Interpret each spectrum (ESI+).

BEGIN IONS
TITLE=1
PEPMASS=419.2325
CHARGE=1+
206.088 10
207.094 9
221.112 28
231.095 10
233.111 9
235.120 14
275.153 12 C19H19N2+ loss of C7H12O3
301.168 11 C21H21N2+ loss of C5H10O3
401.225 100 C26H29N2O2+ loss of H2O
402.225 30
END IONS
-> Ion formula probably C26H31N2O3+. Observed at 4.0 min.
Candidates for C26H30N2O3 [M+H]+, with the chance of each: ambiguine J isonitrile, [C-]#[N+]C12C3OC3C(C)(C)C3=Nc4cccc5c4C3(O)C1(O)C(CCC2(C)C=C)C5(C)C 12% | something else 88%

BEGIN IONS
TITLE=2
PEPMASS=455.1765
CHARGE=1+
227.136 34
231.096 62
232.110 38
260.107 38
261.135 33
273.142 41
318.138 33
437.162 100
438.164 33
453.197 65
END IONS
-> Losses from the precursor: H2O to 437.162. Formula: undetermined. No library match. Observed at 3.9 min.

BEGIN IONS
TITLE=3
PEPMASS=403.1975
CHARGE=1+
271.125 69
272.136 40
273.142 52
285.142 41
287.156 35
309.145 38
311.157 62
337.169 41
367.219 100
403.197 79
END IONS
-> Losses from the precursor: HCl to 367.219. Formula: undetermined. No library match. Observed at 3.9 min.

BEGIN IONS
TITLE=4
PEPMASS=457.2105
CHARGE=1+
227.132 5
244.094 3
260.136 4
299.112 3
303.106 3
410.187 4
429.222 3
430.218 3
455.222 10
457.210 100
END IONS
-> Formula: undetermined. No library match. Observed at 3.9 min.

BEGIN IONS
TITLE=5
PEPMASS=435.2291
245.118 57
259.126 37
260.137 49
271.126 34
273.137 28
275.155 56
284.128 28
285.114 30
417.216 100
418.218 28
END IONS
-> Losses from the precursor: H2O to 417.216. Tentative formulas, best first: C18H35N4O6S+, score 0.13. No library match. Observed at 3.5 min.

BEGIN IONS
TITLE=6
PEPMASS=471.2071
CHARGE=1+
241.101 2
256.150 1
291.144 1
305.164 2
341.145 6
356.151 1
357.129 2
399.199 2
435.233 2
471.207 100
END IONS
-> Losses from the precursor: C6H12O6 to 291.144. Tentative formulas, best first: C24H31N4O4S+, score 0.21; C24H28FN4O5+, score 0.19. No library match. Observed at 2.9 min.

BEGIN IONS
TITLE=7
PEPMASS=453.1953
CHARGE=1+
207.098 31
221.112 22
245.112 30
287.155 38
315.149 24
318.135 22
328.114 48
435.184 100 C26H28ClN2O2+ loss of H2O
437.179 26
453.196 29 C26H30ClN2O3+ precursor
END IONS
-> Ion formula probably C26H30ClN2O3+. Observed at 4.5 min.
Candidates for C26H29ClN2O3 [M+H]+, with the chance of each: Ambiguine D isonitrile, [C-]#[N+]C12C3OC3C(C)(C)C3=Nc4cccc5c4C3(O)C1(O)C(CC(Cl)C2(C)C=C)C5(C)C 45% | something else 55%

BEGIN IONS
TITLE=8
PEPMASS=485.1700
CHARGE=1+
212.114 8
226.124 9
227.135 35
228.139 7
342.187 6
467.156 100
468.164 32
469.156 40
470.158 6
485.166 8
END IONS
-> Likely COc1cc(-c2ccc(Nc3ccccc3C(=O)O)c(OC)c2)ccc1Nc1ccccc1C(=O)O (C28H24N2O6, [M+H]+). Observed at 4.4 min.

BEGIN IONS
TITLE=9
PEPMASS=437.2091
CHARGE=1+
214.123 10 C14H16NO+
221.110 11
231.099 10 C9H15N2O5+
245.109 18
246.117 35
258.110 10
260.139 13
261.139 21 C18H17N2+ loss of C7H12O5
419.196 100 C25H27N2O4+ loss of H2O
420.204 29
END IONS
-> Ion formula probably C25H29N2O5+. Observed at 3.5 min.

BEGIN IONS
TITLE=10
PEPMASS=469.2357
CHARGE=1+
346.187 9
365.199 8
378.180 7
392.192 10
393.192 34
394.198 8
451.223 100 C26H31N2O5+ loss of H2O
452.227 45
467.244 8
469.231 69 C26H33N2O6+ precursor
END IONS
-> Ion formula probably C26H33N2O6+. Observed at 3.3 min.

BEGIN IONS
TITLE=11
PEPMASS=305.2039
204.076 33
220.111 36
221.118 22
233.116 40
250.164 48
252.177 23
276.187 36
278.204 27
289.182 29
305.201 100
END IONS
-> Ion formula probably C21H25N2+. A better scan would help confirm this. Observed at 1.2 min.

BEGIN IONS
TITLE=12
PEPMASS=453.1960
207.095 30 C13H16Cl+
233.111 27 C15H18Cl+
234.085 38
245.111 37
272.135 31
287.156 46
328.120 45
435.187 100 C26H28ClN2O2+ loss of H2O
436.187 83
437.180 59
END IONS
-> [M+H]+ of C26H29ClN2O3; probably Ambiguine D isonitrile, [C-]#[N+]C12C3OC3C(C)(C)C3=Nc4cccc5c4C3(O)C1(O)C(CC(Cl)C2(C)C=C)C5(C)C or a near isomer. Observed at 5.5 min.
Candidates for C26H29ClN2O3 [M+H]+, with the chance of each: Ambiguine D isonitrile, [C-]#[N+]C12C3OC3C(C)(C)C3=Nc4cccc5c4C3(O)C1(O)C(CC(Cl)C2(C)C=C)C5(C)C 42% | something else 58%

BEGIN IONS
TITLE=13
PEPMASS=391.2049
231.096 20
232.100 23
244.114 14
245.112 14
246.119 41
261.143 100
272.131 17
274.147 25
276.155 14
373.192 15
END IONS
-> Losses from the precursor: H2O to 373.192. Tentative formulas, best first: C21H31N2O3S+, score 0.38. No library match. Observed at 3.6 min.

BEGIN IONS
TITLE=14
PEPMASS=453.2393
251.128 14 C14H19O4+
276.144 14
311.122 11
329.214 12
347.210 16 C23H27N2O+ loss of C3H6O4
435.230 100 C26H31N2O4+ loss of H2O
436.234 34
437.234 13
451.191 12
453.241 84 C26H33N2O5+ precursor
END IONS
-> Ion formula probably C26H33N2O5+. Observed at 2.7 min.

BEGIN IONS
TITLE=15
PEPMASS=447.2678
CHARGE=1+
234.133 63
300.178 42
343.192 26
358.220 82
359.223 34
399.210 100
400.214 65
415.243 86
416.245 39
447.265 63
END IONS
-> Losses from the precursor: CH4O to 415.243. Formula: undetermined. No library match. Observed at 5.3 min.

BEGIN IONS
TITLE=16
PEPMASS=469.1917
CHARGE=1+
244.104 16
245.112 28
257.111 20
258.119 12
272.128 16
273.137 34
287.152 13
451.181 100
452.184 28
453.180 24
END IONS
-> Losses from the precursor: H2O to 451.181. Tentative formulas, best first: C24H29N4O4S+, score 0.17. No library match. Observed at 3.9 min.

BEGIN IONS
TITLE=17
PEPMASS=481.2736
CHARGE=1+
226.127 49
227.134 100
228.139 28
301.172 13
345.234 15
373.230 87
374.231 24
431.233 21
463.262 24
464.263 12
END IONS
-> Losses from the precursor: H2O to 463.262. Tentative formulas, best first: C25H41N2O5S+, score 0.38. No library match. Observed at 4.6 min.

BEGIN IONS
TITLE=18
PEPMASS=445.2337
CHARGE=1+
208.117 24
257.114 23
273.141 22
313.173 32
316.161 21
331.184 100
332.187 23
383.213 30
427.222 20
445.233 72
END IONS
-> Losses from the precursor: H2O to 427.222. Formula: undetermined. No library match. Observed at 3.8 min.

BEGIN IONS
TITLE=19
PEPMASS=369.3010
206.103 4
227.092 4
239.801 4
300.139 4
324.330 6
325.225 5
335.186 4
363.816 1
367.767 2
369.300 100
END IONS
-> Ion formula probably C22H41O4+. Observed at 5.0 min.

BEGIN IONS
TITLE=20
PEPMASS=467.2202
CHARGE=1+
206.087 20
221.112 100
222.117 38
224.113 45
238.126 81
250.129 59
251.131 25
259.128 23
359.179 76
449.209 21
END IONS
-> Losses from the precursor: H2O to 449.209. Tentative formulas, best first: C23H35N2O6S+, score 0.16. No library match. Observed at 3.8 min.

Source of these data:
Acquired on: microQTOF
Study design: Purified natural product standards from a freshwater cyanobacteria culture collection, run on a microQTOF for a GNPS library. No experimental groups are compared.
Run type: standard
Method: microQTOF
Material: Ambiguine D isonitrile
Project: Freshwater Cyanobacteria Standards University of Hawaii at Manoa
